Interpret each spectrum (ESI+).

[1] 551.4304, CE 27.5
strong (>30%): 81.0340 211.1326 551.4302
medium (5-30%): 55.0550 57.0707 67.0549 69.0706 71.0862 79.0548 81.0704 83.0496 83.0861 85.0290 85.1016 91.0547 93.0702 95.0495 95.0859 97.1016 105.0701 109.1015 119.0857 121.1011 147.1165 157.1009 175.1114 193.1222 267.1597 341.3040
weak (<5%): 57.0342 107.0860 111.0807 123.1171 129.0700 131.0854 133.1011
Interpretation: Ion formula probably C33H59O6+.
Annotated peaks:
- 55.0550 C4H7+
- 57.0342 C3H5O+
- 57.0707 C4H9+
- 67.0549 C5H7+
- 69.0706 C5H9+
- 71.0862 C5H11+
- 79.0548 C6H7+
- 81.0340 C5H5O+
- 81.0704 C6H9+
- 83.0496 C5H7O+
- 83.0861 C6H11+
- 85.0290 C4H5O2+
- 85.1016 C6H13+
- 91.0547 C7H7+
- 93.0702 C7H9+
- 95.0495 C6H7O+
- 95.0859 C7H11+
- 97.1016 C7H13+
- 105.0701 C8H9+
- 107.0860 C8H11+
- 109.1015 C8H13+
- 111.0807 C7H11O+
- 119.0857 C9H11+
- 121.1011 C9H13+
- 123.1171 C9H15+
- 129.0700 C10H9+
- 131.0854 C10H11+
- 133.1011 C10H13+
- 147.1165 C11H15+
- 157.1009 C12H13+
- 175.1114 C12H15O+
- 193.1222 C12H17O2+
- 211.1326 C12H19O3+
- 267.1597 C15H23O4+
- 341.3040 C21H41O3+
- 551.4302 C33H59O6+ (precursor)

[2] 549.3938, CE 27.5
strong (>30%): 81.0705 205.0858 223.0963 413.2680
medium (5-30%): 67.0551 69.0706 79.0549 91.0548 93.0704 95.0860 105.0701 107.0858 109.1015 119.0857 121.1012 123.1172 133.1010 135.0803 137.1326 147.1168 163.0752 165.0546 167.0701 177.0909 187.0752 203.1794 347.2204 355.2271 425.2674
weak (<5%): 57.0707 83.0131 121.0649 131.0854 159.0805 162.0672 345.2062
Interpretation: Ion formula probably C36H53O4+. (p = 0.57).
Annotated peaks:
- 57.0707 C4H9+
- 67.0551 C5H7+
- 69.0706 C5H9+
- 79.0549 C6H7+
- 81.0705 C6H9+
- 91.0548 C7H7+
- 93.0704 C7H9+
- 95.0860 C7H11+
- 105.0701 C8H9+
- 107.0858 C8H11+
- 109.1015 C8H13+
- 119.0857 C9H11+
- 121.0649 C8H9O+
- 121.1012 C9H13+
- 123.1172 C9H15+
- 131.0854 C10H11+
- 133.1010 C10H13+
- 135.0803 C9H11O+
- 137.1326 C10H17+
- 147.1168 C11H15+
- 159.0805 C11H11O+
- 163.0752 C10H11O2+
- 165.0546 C9H9O3+
- 167.0701 C9H11O3+
- 177.0909 C11H13O2+
- 187.0752 C12H11O2+
- 203.1794 C15H23+
- 205.0858 C12H13O3+
- 223.0963 C12H15O4+
- 345.2062 C21H29O4+
- 355.2271 C23H31O3+
- 413.2680 C26H37O4+
- 425.2674 C27H37O4+

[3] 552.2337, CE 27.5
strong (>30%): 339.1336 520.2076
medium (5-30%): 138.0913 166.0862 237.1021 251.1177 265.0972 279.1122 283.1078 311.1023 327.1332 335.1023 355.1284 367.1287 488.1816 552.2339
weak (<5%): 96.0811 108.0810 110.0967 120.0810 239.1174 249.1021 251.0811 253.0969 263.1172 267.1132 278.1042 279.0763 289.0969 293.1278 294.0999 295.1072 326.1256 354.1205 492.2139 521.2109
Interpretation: Likely formula C29H33N3O8 ([M+H]+, ion C29H34N3O8+). Class: Tetrapyrroles and derivatives. (p = 0.75).
Annotated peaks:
- 110.0967 C7H12N+
- 120.0810 C8H10N+
- 138.0913 C8H12NO+
- 166.0862 C9H12NO2+
- 237.1021 C15H13N2O+
- 251.1177 C16H15N2O+
- 265.0972 C16H13N2O2+
- 267.1132 C16H15N2O2+
- 279.1122 C17H15N2O2+
- 283.1078 C16H15N2O3+
- 311.1023 C17H15N2O4+
- 327.1332 C18H19N2O4+
- 335.1023 C19H15N2O4+
- 339.1336 C19H19N2O4+
- 355.1284 C19H19N2O5+
- 367.1287 C20H19N2O5+
- 488.1816 C27H26N3O6+ loss of C2H8O2
- 520.2076 C28H30N3O7+ loss of CH4O
- 552.2339 C29H34N3O8+ (precursor)

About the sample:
Source given for the study: Hypericum longistylum
Mass spectrometer: Q Exactive
Study: Reference metabolome of Hypericum longistylum, several tissues, redundant spectra removed
